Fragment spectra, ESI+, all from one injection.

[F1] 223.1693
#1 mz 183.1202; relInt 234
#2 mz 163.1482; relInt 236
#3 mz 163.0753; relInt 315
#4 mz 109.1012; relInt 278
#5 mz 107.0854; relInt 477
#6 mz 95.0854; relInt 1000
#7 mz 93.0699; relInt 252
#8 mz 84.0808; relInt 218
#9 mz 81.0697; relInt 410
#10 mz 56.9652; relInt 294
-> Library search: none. Formula: undetermined. Losses from the precursor: C2H4O2 to 163.1482. By mass alone: 163.1482 C12H19+, 109.1012 C8H13+, 107.0854 C8H11+, 95.0854 C7H11+, 93.0699 C7H9+, 81.0697 C6H9+. It comes off at 157 s.

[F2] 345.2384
#1 mz 345.2397; relInt 511; id C17H33N2O5+ (precursor)
#2 mz 302.1946; relInt 119
#3 mz 282.2063; relInt 240; id C16H28NO3+
#4 mz 271.1691; relInt 113
#5 mz 204.0653; relInt 1000
#6 mz 172.0390; relInt 266
#7 mz 140.0705; relInt 259; id C7H10NO2+
#8 mz 130.0861; relInt 807; id C6H12NO2+
#9 mz 122.0600; relInt 119; id C7H8NO+
#10 mz 84.0808; relInt 995; id C5H10N+
-> C17H33N2O5+; most likely C17H32N2O5 as [M+H]+. No structure assigned. This scan alone may not settle the call. It comes off at 158 s.
Candidates for C17H32N2O5 [M+H]+, with the chance of each: NCCCCC(NC(=O)CCCCCCCCCC(=O)O)C(=O)O (in silico): 11% | NC(CCCCNC(=O)CCCCCCCCCC(=O)O)C(=O)O (in silico): 3% | something else: 86%

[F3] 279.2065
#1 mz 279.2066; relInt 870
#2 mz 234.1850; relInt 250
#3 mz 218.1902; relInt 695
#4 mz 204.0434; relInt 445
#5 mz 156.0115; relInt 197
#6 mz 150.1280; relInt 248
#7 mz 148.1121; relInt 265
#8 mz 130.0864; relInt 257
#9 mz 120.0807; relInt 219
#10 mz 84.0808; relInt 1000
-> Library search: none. Formula: undetermined. Losses from the precursor: CH3NO to 234.1850. By mass alone: 150.1280 C10H16N+, 148.1121 C10H14N+, 130.0864 C6H12NO2+, 120.0807 C8H10N+, 84.0808 C5H10N+. It comes off at 167 s.

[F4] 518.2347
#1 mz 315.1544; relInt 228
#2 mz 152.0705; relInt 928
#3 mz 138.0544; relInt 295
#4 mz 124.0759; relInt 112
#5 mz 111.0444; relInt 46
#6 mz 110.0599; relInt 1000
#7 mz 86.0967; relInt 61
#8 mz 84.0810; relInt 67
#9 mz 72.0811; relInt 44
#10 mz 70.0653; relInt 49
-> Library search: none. Candidate ion formulas, none certain: C23H40N3O6S2+ (88% of fragment height). Losses from the precursor: C8H13NO5 to 315.1544. By mass alone: 152.0705 C8H10NO2+, 124.0759 C7H10NO+, 110.0599 C6H8NO+, 86.0967 C5H12N+, 84.0810 C5H10N+. It comes off at 168 s.

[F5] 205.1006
#1 mz 205.1005; relInt 132; id C8H17N2O2S+ (precursor)
#2 mz 160.1202; relInt 94
#3 mz 149.0743; relInt 324; id C5H13N2OS+
#4 mz 132.0477; relInt 149; id C5H10NOS+
#5 mz 128.0705; relInt 1000; id C6H10NO2+
#6 mz 117.0367; relInt 111; id C5H9OS+
#7 mz 102.0372; relInt 104; id C4H8NS+
#8 mz 86.0601; relInt 134; id C4H8NO+
#9 mz 72.0446; relInt 140; id C3H6NO+
#10 mz 57.0339; relInt 130; id C3H5O+
-> C8H17N2O2S+; most likely C8H16N2O2S as [M+H]+. No structure assigned. Class: Carboxylic acids and derivatives. It comes off at 176 s.
Candidates for C8H16N2O2S [M+H]+, with the chance of each: CCC(=O)NCCC(=O)NCCS (in silico): 15% | something else: 85%

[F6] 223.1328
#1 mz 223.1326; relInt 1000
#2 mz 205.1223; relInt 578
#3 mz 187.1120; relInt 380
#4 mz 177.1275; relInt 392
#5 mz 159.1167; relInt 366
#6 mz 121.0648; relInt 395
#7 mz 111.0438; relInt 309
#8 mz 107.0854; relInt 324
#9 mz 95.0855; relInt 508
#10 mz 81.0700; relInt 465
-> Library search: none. Formula: undetermined. Losses from the precursor: H2O to 205.1223, 2 H2O to 187.1120, CH2O2 to 177.1275, CH2O2 + H2O to 159.1167. By mass alone: 159.1167 C12H15+, 121.0648 C8H9O+, 111.0438 C6H7O2+, 107.0854 C8H11+, 95.0855 C7H11+, 81.0700 C6H9+. It comes off at 183 s.

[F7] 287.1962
#1 mz 287.1960; relInt 1000; id C14H27N2O4+ (precursor)
#2 mz 269.1858; relInt 311; id C14H25N2O3+
#3 mz 251.1760; relInt 119; id C14H23N2O2+
#4 mz 219.1494; relInt 146; id C13H19N2O+
#5 mz 210.1488; relInt 52; id C12H20NO2+
#6 mz 193.1209; relInt 101
#7 mz 182.1535; relInt 54; id C11H20NO+
#8 mz 177.0906; relInt 133; id C11H13O2+
#9 mz 159.0802; relInt 62; id C11H11O+
#10 mz 123.0440; relInt 91; id C7H7O2+
-> Best ion formula, uncertain: C14H27N2O4+. This scan alone may not settle the call. It comes off at 184 s.

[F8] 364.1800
#1 mz 221.1535; relInt 43; id C14H21O2+
#2 mz 194.1254; relInt 197
#3 mz 193.1221; relInt 1000; id C12H17O2+
#4 mz 175.1121; relInt 53; id C12H15O+
#5 mz 148.1204; relInt 55
#6 mz 147.1166; relInt 369; id C11H15+
#7 mz 119.0854; relInt 89; id C9H11+
#8 mz 105.0698; relInt 143; id C8H9+
#9 mz 91.0540; relInt 60; id C7H7+
#10 mz 81.0700; relInt 33
-> Best ion formula, uncertain: C16H30NO6S+. This scan alone may not settle the call. It comes off at 187 s.

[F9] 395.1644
#1 mz 395.1622; relInt 1000; id C19H27N2O5S+ (precursor)
#2 mz 261.1269; relInt 83; id C11H21N2O3S+
#3 mz 159.0589; relInt 285; id C6H11N2OS+
#4 mz 142.0867; relInt 79; id C7H12NO2+
#5 mz 132.0475; relInt 159; id C5H10NOS+
#6 mz 130.0857; relInt 72; id C6H12NO2+
#7 mz 107.0492; relInt 384; id C7H7O+
#8 mz 99.0553; relInt 83; id C4H7N2O+
#9 mz 84.0808; relInt 222; id C5H10N+
#10 mz 70.0654; relInt 142; id C4H8N+
-> C19H27N2O5S+; most likely C19H28N2O6S as [M+H-H2O]+. No structure assigned. This scan alone may not settle the call. It comes off at 195 s.
Candidates for C19H28N2O6S [M+H-H2O]+, with the chance of each: CC(C)(CO)C(O)C(=O)NCCC(=O)NCCSC(=O)Cc1ccc(O)cc1 (in silico): 14% | something else: 86%

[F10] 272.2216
#1 mz 272.2219; relInt 1000; id C15H30NO3+ (precursor)
#2 mz 254.2115; relInt 599; id C15H28NO2+
#3 mz 159.1172; relInt 97; id C12H15+
#4 mz 145.1010; relInt 126; id C11H13+
#5 mz 131.0857; relInt 101; id C10H11+
#6 mz 123.0440; relInt 172; id C7H7O2+
#7 mz 119.0854; relInt 92; id C9H11+
#8 mz 95.0854; relInt 135; id C7H11+
#9 mz 81.0701; relInt 118; id C6H9+
#10 mz 70.0654; relInt 122; id C4H8N+
-> Ion formula C15H30NO3+; adduct and structure open. This scan alone may not settle the call. It comes off at 197 s.

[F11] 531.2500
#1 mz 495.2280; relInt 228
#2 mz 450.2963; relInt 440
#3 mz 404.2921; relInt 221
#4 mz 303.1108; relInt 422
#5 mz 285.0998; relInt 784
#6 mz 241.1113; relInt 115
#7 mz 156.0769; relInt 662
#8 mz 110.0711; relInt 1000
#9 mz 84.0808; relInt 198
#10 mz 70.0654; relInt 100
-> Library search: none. Formula: undetermined. Losses from the precursor: 2 H2O to 495.2280. By mass alone: 156.0769 C6H10N3O2+, 110.0711 C5H8N3+, 84.0808 C5H10N+, 70.0654 C4H8N+. It comes off at 202 s.

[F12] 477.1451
#1 mz 379.1690; relInt 180; id C19H27N2O4S+
#2 mz 353.2470; relInt 801
#3 mz 335.2366; relInt 392
#4 mz 243.1741; relInt 312; id C17H23O+
#5 mz 229.1581; relInt 287; id C16H21O+
#6 mz 225.1642; relInt 171; id C17H21+
#7 mz 211.1487; relInt 138; id C16H19+
#8 mz 208.0638; relInt 218; id C7H14NO4S+
#9 mz 133.1014; relInt 203; id C10H13+
#10 mz 126.0218; relInt 1000; id C2H8NO3S+
-> C19H30N2O8PS+; most likely C19H29N2O8PS as [M+H]+. No structure assigned. This scan alone may not settle the call. It comes off at 204 s.
Candidates for C19H29N2O8PS [M+H]+, with the chance of each: CC(C)(COP(=O)(O)O)C(O)C(=O)NCCC(=O)NCCSC(=O)Cc1ccccc1 (in silico): 18% | something else: 82%

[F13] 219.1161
#1 mz 201.1272; relInt 362
#2 mz 173.1327; relInt 323
#3 mz 159.1166; relInt 643
#4 mz 149.0741; relInt 431; id C5H13N2OS+
#5 mz 145.1013; relInt 344
#6 mz 142.0863; relInt 1000; id C7H12NO2+
#7 mz 131.0854; relInt 262
#8 mz 105.0701; relInt 281; id C8H9+
#9 mz 88.0759; relInt 239; id C4H10NO+
#10 mz 71.0495; relInt 227; id C4H7O+
-> [M+H]+ of C9H18N2O2S; best candidate, uncertain: N-[3-oxo-3-(2-sulfanylethylamino)propyl]butanamide, CCCC(=O)NCCC(=O)NCCS. It comes off at 205 s.
Candidates for C9H18N2O2S [M+H]+, with the chance of each: N-[3-oxo-3-(2-sulfanylethylamino)propyl]butanamide, CCCC(=O)NCCC(=O)NCCS: 56% | something else: 44%

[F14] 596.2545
#1 mz 462.2676; relInt 1000; id C22H40NO9+
#2 mz 337.2527; relInt 582; id C24H33O+
#3 mz 319.2415; relInt 392; id C24H31+
#4 mz 301.1083; relInt 79; id C18H21S2+
#5 mz 227.1431; relInt 231; id C16H19O+
#6 mz 209.1331; relInt 280; id C16H17+
#7 mz 208.0645; relInt 74; id C7H14NO4S+
#8 mz 126.0217; relInt 630; id C2H8NO3S+
#9 mz 84.0812; relInt 91; id C5H10N+
#10 mz 70.0655; relInt 96; id C4H8N+
-> Tentatively 3-Sulfocholyltaurine, CC(CCC(=O)NCCS(=O)(=O)O)C1CCC2C3C(O)CC4CC(OS(=O)(=O)O)CCC4(C)C3CC(O)C12C or a related isomer (C26H45NO10S2, [M+H]+). It comes off at 217 s.
Candidates for C26H45NO10S2 [M+H]+, with the chance of each: 3-Sulfocholyltaurine, CC(CCC(=O)NCCS(=O)(=O)O)C1CCC2C3C(O)CC4CC(OS(=O)(=O)O)CCC4(C)C3CC(O)C12C: 26% | CC(CCC(=O)NCCS(=O)(=O)O)C1CCC2C3C(OS(=O)(=O)O)CC4CC(O)CCC4(C)C3CC(O)C12C: 5% | CC(CCC(=O)NCCS(=O)(=O)O)C1CCC2C3C(O)CC4CC(O)CCC4(C)C3CC(OS(=O)(=O)O)C12C (in silico): 4% | CC(CCC(=O)NCCS(=O)(=O)O)C1CCC2C3C(OS(=O)(=O)O)C(O)C4CC(O)CCC4(C)C3CCC12C: 3% | something else: 62%

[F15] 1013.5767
#1 mz 1006.5452; relInt 55
#2 mz 480.2765; relInt 200
#3 mz 463.2621; relInt 59
#4 mz 462.2663; relInt 1000; id C26H40NO4S+
#5 mz 337.2527; relInt 398
#6 mz 319.2414; relInt 170
#7 mz 227.1433; relInt 99; id C16H19O+
#8 mz 209.1326; relInt 83
#9 mz 208.0633; relInt 51; id C7H14NO4S+
#10 mz 126.0218; relInt 315; id C2H8NO3S+
-> Best ion formula, uncertain: C52H89N2O13S2+. Another ion of the same compound would help confirm this. It comes off at 217 s.

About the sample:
Organism or sample type: Mus musculus
MS platform: Q Exactive
Preparation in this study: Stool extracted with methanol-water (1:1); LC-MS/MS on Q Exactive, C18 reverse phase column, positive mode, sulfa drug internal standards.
Treatment: BBS (control)
Latitude and longitude as deposited: 42.06 N, 87.67 W
Material: stool
Sleep: ad libitum
Time: post stress
Strain: C57BL/6N
Method: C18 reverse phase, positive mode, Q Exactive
Extract: methanol-water (1:1)
Title: ONR Primary - Stool
MassIVE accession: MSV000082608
